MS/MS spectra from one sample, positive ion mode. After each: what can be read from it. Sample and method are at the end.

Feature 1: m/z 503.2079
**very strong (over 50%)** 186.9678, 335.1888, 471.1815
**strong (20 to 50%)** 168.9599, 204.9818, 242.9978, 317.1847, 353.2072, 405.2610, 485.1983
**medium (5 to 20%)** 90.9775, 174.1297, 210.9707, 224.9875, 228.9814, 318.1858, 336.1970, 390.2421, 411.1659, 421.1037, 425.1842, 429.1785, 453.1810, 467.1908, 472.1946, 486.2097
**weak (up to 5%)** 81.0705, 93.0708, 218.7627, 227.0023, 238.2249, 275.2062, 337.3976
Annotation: Losses from the precursor: H2O to 485.1983, CH4O to 471.1815. tR 269 s.

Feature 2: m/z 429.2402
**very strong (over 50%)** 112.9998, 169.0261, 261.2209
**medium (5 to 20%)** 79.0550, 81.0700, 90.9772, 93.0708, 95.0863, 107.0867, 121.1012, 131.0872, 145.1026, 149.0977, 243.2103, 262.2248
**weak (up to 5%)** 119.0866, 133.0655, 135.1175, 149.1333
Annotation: Fragments with one fitting formula: 121.1012 C9H13+, 95.0863 C7H11+, 93.0708 C7H9+, 81.0700 C6H9+, 79.0550 C6H7+. tR 269 s.

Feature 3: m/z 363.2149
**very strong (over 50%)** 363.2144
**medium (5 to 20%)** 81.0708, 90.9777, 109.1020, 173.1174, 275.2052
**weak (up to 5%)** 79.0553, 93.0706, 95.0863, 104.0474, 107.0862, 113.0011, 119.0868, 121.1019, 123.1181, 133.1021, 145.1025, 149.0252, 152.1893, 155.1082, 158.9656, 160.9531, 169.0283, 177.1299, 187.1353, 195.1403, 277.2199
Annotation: Tentative composition C19H32NaO5+. This scan alone may not settle the call. tR 269 s.

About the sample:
Source: Zea mays with Bacillus subtilis
Acquired on: Q-Exactive
Preparation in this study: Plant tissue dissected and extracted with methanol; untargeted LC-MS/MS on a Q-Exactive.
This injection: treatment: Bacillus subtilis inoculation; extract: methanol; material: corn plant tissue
Dataset: Corn-Bacillus Interaction V
MassIVE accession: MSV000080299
